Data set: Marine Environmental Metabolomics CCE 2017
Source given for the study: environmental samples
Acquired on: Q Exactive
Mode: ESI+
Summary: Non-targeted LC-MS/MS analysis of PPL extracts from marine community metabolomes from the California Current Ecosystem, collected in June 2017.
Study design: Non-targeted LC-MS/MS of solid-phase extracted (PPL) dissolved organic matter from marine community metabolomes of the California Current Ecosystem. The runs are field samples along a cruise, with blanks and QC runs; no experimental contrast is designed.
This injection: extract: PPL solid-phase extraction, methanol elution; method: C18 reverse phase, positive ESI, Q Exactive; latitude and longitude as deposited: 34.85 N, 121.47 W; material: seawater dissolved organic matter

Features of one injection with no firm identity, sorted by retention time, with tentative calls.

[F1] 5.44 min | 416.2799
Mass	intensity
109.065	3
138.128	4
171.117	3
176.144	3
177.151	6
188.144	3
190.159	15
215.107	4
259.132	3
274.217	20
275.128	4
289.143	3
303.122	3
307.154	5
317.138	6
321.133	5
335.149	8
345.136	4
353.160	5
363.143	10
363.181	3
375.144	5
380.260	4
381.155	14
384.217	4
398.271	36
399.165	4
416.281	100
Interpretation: Fragments with one fitting formula: 171.117 C13H15+, 138.128 C9H16N+, 109.065 C7H9O+. No formula scored well. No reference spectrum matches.

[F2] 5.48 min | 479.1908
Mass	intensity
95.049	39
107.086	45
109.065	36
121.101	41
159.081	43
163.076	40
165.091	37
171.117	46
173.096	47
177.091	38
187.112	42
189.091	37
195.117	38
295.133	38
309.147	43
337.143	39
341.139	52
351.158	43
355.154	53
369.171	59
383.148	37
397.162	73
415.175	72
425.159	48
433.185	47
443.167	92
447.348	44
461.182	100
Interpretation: Fragments with one fitting formula: 171.117 C13H15+, 121.101 C9H13+, 109.065 C7H9O+, 107.086 C8H11+, 95.049 C6H7O+. No formula scored well. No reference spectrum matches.

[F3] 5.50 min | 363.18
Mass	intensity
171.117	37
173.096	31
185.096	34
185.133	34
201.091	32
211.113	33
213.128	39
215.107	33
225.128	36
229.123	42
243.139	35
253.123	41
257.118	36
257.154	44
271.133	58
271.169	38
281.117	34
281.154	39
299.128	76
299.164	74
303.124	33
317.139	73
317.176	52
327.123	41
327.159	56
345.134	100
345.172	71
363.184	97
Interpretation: Fragments with one fitting formula: 171.117 C13H15+. No formula scored well. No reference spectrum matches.

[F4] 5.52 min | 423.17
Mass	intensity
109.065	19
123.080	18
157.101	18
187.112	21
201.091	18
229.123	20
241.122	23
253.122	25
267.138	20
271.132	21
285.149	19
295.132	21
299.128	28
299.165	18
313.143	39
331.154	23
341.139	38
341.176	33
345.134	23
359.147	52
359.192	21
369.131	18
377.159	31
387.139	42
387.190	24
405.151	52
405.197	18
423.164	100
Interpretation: Reads as metal adduct ion. Confidence 0.59.

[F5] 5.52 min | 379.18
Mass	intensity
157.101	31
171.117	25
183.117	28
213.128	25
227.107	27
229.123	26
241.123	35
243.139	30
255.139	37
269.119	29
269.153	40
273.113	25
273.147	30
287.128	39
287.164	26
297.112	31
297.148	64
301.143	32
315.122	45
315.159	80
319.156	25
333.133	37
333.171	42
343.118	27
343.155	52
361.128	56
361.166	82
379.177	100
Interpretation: Probably not a sample metabolite as such: calcium adduct ion, CaC16H34NO4Cl+. Confidence 0.55.

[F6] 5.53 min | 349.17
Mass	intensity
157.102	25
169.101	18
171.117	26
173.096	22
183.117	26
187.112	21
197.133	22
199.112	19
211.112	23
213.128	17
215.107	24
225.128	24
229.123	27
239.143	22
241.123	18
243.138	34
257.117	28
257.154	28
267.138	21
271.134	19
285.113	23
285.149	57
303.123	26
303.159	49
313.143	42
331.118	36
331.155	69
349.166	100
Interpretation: Fragments with one fitting formula: 171.117 C13H15+, 169.101 C13H13+. No formula scored well. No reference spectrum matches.

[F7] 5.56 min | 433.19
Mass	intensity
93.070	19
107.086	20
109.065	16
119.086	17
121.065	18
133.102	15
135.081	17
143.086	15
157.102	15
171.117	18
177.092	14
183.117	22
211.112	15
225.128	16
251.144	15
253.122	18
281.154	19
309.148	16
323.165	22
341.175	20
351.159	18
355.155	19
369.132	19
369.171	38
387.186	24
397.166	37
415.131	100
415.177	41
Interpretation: Fragments with one fitting formula: 171.117 C13H15+, 143.086 C11H11+, 135.081 C9H11O+, 133.102 C10H13+, 121.065 C8H9O+, 119.086 C9H11+, 107.086 C8H11+, 93.070 C7H9+. No formula scored well. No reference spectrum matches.

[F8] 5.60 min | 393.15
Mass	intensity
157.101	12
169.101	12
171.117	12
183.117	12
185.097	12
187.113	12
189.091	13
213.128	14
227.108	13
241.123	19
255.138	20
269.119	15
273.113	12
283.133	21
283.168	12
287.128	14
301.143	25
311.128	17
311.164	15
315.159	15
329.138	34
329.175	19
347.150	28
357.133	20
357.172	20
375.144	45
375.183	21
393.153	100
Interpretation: Probably not a sample metabolite as such: calcium adduct ion, CaC15H31NO6S+. Confidence 0.52.
